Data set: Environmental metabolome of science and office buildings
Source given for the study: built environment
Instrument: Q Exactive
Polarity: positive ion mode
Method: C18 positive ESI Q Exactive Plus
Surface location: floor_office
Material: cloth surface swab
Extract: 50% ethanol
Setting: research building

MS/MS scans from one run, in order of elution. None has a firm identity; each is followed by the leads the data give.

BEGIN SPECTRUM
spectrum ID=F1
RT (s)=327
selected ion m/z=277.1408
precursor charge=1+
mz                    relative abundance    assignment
69.0699               39                    C5H9+
71.0856               35                    C5H11+
81.0699               48                    C6H9+
93.0698               57                    C7H9+
95.0855               63                    C7H11+
99.0803               33                    C6H11O+
105.0699              34                    C8H9+
107.0854              60                    C8H11+
119.0855              39                    C9H11+
121.1011              65                    C9H13+
125.0961              35                    C8H13O+
133.1008              43                    C10H13+
135.1165              40                    C10H15+
149.1320              38                    C11H17+
177.1636              36
179.1066              37                    C11H15O2+ (C3H7NaO2 lost)
235.1684              39
277.1409              999                   C14H22NaO4+ (precursor)
END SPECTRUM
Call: Ion C14H22NaO4+, likely [M+Na]+ of C14H22O4; structure open. Estimated probability 0.85.

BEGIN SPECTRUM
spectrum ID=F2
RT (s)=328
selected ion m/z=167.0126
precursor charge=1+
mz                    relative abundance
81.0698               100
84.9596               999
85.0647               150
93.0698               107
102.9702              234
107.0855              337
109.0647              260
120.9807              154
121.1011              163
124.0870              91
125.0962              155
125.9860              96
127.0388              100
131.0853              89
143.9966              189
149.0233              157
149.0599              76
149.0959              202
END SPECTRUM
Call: Probably not a sample metabolite as such: calcium adduct ion, CaC5H7N2O2+. This scan alone may not settle the call. Estimated probability 0.87.

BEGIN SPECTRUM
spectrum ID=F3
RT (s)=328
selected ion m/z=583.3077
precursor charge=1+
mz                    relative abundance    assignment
83.0854               30                    C6H11+
97.1011               39                    C7H13+
107.0854              19                    C8H11+
111.0803              17                    C7H11O+
123.0415              63                    C5H8NaO2+
125.0960              58                    C8H13O+
175.0966              19                    C8H15O4+
183.0991              33                    C8H16NaO3+
189.1119              43                    C9H17O4+
197.0784              49                    C8H14NaO4+
211.0938              73                    C9H16NaO4+
213.1118              33                    C11H17O4+
227.1275              61                    C12H19O4+
395.2035              140                   C19H32NaO7+
409.2188              88                    C20H34NaO7+
423.1978              63                    C20H32NaO8+
437.2132              30                    C21H34NaO8+
583.3077              999                   C28H48NaO11+ (precursor)
END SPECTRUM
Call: Best ion formula, uncertain: C28H48NaO11+.

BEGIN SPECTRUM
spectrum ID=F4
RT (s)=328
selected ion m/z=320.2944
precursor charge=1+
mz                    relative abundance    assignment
58.0654               288                   C3H8N+
69.0698               11
71.0491               16                    C4H7O+
72.0808               41                    C4H10N+
81.0698               16                    C6H9+
83.0854               16                    C6H11+
91.0541               264                   C7H7+
92.0575               14
95.0854               14                    C7H11+
97.1012               15                    C7H13+
109.1011              11
136.1119              12                    C9H14N+
183.1742              75                    C12H23O+
184.1775              96
185.1803              11
212.2371              36                    C14H30N+
228.2318              29                    C14H30NO+ (C7H8 lost)
320.2943              999                   C21H38NO+ (precursor)
END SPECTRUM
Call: Ion C21H38NO+, likely [M]+ of C21H38NO; structure open. Likely class: Benzene and substituted derivatives. Estimated probability 0.94.
Candidates for C21H38NO [M]+, with the chance of each: benzyl-(2-hydroxydodecyl)-dimethylazanium, CCCCCCCCCCC(O)C[N+](C)(C)Cc1ccccc1: 0.30; benzyl-(3-hydroxydodecyl)-dimethylazanium, CCCCCCCCCC(O)CC[N+](C)(C)Cc1ccccc1: 0.06; none of these: 0.64

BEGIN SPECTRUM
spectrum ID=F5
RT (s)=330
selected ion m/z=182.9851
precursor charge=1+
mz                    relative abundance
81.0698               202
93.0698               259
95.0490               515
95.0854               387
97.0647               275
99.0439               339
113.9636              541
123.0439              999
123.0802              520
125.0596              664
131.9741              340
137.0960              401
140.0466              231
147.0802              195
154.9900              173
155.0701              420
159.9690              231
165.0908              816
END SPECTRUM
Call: Probably not a sample metabolite as such: iron adduct ion, FeC5H7N2O2+. This scan alone may not settle the call. Estimated probability 0.92.

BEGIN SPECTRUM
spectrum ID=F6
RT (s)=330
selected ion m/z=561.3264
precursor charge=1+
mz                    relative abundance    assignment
55.0545               189                   C4H7+
83.0854               596                   C6H11+
97.1011               579                   C7H13+
107.0854              185                   C8H11+
111.0803              363                   C7H11O+
125.0959              964                   C8H13O+
175.0963              617                   C8H15O4+
189.1119              999                   C9H17O4+
213.1118              501                   C11H17O4+
227.1274              930                   C12H19O4+
245.1377              317                   C12H21O5+
355.2108              452                   C19H31O6+
369.2265              250                   C20H33O6+
373.2216              488                   C19H33O7+
387.2375              315                   C20H35O7+
401.2163              312                   C20H33O8+
525.3051              362                   C28H45O9+ (2 H2O lost)
543.3160              316                   C28H47O10+ (H2O lost)
END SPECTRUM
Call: Best ion formula, uncertain: C28H49O11+.

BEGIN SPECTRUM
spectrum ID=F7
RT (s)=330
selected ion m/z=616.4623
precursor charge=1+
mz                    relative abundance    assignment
57.0337               76                    C3H5O+
59.0494               999                   C3H7O+
99.0803               27
115.0752              45                    C6H11O2+
117.0909              461                   C6H13O2+
175.1327              191                   C9H19O3+
233.1744              74                    C12H25O4+
291.2163              20
END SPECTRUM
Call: [M+NH4]+ of C30H62O11, probably PPG (10), CC(O)COC(C)COC(C)COC(C)COC(C)COC(C)COC(C)COC(C)COC(C)COC(C)CO. Likely class: Organooxygen compounds. Estimated probability 0.81.
Candidates for C30H62O11 [M+NH4]+, with the chance of each: PPG (10), CC(O)COC(C)COC(C)COC(C)COC(C)COC(C)COC(C)COC(C)COC(C)COC(C)CO: 0.81; CC(O)COC(C)COC(C)COC(C)COC(C)COCC(C)OCC(C)OCC(C)OCC(C)OCC(C)O: 0.06; none of these: 0.13

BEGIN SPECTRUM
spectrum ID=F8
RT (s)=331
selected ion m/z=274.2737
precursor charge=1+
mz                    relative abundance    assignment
58.0654               165                   C3H8N+
62.0602               41                    C2H8NO+
69.0700               26                    C5H9+
81.0698               51                    C6H9+
95.0855               62                    C7H11+
97.0649               43                    C6H9O+
107.0856              24                    C8H11+
109.1011              35                    C8H13+
119.0855              23
123.0804              56
133.1011              30
141.0908              90
147.1163              26
189.1266              25
211.2057              37                    C14H27O+ (C2H9NO lost)
232.2538              56
257.1906              22
274.2738              999                   C16H36NO2+ (precursor)
END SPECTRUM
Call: Best ion formula, uncertain: C16H36NO2+. Estimated probability 0.86.

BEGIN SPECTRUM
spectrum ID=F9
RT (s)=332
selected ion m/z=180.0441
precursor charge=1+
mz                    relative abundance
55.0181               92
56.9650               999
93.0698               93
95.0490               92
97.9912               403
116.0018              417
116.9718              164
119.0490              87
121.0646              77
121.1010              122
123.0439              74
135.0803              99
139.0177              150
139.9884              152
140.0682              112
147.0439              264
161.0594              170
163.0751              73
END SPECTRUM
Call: Low-mass fragments fit 55.0181 C3H3O+. Formula: undetermined. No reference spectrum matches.

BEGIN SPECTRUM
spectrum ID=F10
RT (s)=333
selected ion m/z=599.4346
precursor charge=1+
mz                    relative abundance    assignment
57.0337               77                    C3H5O+
59.0494               999                   C3H7O+
83.0855               49                    C6H11+
95.0856               45                    C7H11+
99.0440               61                    C5H7O2+
99.0803               40                    C6H11O+
107.0853              46                    C8H11+
109.1012              45                    C8H13+
111.0805              45                    C7H11O+
115.0753              56                    C6H11O2+
117.0909              310                   C6H13O2+
123.0800              45                    C8H11O+
125.0959              90                    C8H13O+
175.1327              92                    C9H19O3+
189.1117              54                    C9H17O4+
213.1112              45                    C11H17O4+
227.1275              115                   C12H19O4+
230.2474              190
END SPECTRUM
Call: Tentatively PPG (10), CC(O)COC(C)COC(C)COC(C)COC(C)COC(C)COC(C)COC(C)COC(C)COC(C)CO (C30H62O11, [M+H]+). Likely class: Organooxygen compounds. Estimated probability 0.56.
Candidates for C30H62O11 [M+H]+, with the chance of each: PPG (10), CC(O)COC(C)COC(C)COC(C)COC(C)COC(C)COC(C)COC(C)COC(C)COC(C)CO: 0.56; none of these: 0.44

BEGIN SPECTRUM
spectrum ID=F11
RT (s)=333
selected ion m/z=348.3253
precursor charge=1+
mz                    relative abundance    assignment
57.0702               19                    C4H9+
58.0654               144                   C3H8N+
69.0701               18
91.0542               445                   C7H7+
92.0575               63
95.0854               21                    C7H11+
118.0861              170
121.1011              19                    C9H13+
125.0962              18                    C8H13O+
211.0941              39
230.2470              22                    C14H32NO+
240.2682              54                    C16H34N+
254.2477              38                    C16H32NO+ (C7H10 lost)
255.2509              69
256.2634              166                   C16H34NO+ (C7H8 lost)
257.2677              17
331.1890              21
348.3260              999                   C23H42NO+ (precursor)
END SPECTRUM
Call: Ion C23H42NO+, likely [M]+ of C23H42NO; structure open. Likely class: Benzene and substituted derivatives. Estimated probability 0.89.
Candidates for C23H42NO [M]+, with the chance of each: CCCCCCCCCCCCC(O)C[N+](C)(C)Cc1ccccc1 (in silico): 0.08; CC(O)CCCCCCCCCCCC[N+](C)(C)Cc1ccccc1 (in silico): 0.03; none of these: 0.89

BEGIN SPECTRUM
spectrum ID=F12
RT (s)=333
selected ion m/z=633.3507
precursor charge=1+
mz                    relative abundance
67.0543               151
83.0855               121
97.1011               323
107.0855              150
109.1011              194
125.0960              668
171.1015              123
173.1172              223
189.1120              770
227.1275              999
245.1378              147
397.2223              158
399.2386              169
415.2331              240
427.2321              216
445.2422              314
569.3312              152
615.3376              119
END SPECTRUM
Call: Low-mass fragments fit 173.1172 C9H17O3+, 171.1015 C9H15O3+, 125.0960 C8H13O+, 109.1011 C8H13+, 107.0855 C8H11+, 97.1011 C7H13+, 83.0855 C6H11+, 67.0543 C5H7+. Ranked ion formulas (unconfirmed): C35H50N2NaO7+, score 0.39; C32H49N4O9+, score 0.09. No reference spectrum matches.

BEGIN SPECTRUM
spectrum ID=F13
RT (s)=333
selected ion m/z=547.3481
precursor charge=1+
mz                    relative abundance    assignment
55.0545               180                   C4H7+
79.0542               97                    C6H7+
83.0854               176                   C6H11+
97.1011               602                   C7H13+
107.0854              199                   C8H11+
125.0960              999                   C8H13O+
143.1066              218                   C8H15O2+
153.0907              105                   C9H13O2+
189.1120              834                   C9H17O4+
199.1327              98                    C11H19O3+
217.1430              180                   C11H21O4+
227.1275              249                   C12H19O4+
245.1382              219                   C12H21O5+
359.2425              266                   C19H35O6+
369.2266              294                   C20H33O6+
387.2373              636                   C20H35O7+
511.3266              136                   C28H47O8+ (2 H2O lost)
529.3375              191                   C28H49O9+ (H2O lost)
END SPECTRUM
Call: Ion C28H51O10+, likely [M+H]+ of C28H50O10; structure open. Estimated probability 0.85.

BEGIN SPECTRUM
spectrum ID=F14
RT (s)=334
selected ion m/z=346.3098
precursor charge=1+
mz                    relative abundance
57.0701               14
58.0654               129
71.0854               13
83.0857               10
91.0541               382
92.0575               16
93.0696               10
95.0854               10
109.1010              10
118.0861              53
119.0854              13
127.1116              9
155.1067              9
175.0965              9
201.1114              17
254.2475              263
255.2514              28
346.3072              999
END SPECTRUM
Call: Ranked ion formulas (unconfirmed): C23H40NO+, score 0.77. Top candidate: [M+H]+ of C23H39NO. Under C23H40NO+: assigned ions: 254.2475 C16H32NO+, 91.0541 C7H7+, 58.0654 C3H8N+. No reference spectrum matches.

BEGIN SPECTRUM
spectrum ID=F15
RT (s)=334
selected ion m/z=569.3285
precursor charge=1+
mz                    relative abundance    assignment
55.0545               25                    C4H7+
67.0542               17                    C5H7+
79.0542               17                    C6H7+
81.0698               20                    C6H9+
83.0855               27                    C6H11+
97.1011               75                    C7H13+
107.0854              37                    C8H11+
125.0959              103                   C8H13O+
143.1067              20                    C8H15O2+
183.0991              59                    C8H16NaO3+
189.1119              47                    C9H17O4+
211.0938              57                    C9H16NaO4+
227.1276              56                    C12H19O4+
359.2421              18                    C19H35O6+
381.2245              143                   C19H34NaO6+
409.2188              174                   C20H34NaO7+
410.2210              19
569.3292              999                   C28H50NaO10+ (precursor)
END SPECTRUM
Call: Best ion formula, uncertain: C28H50NaO10+.
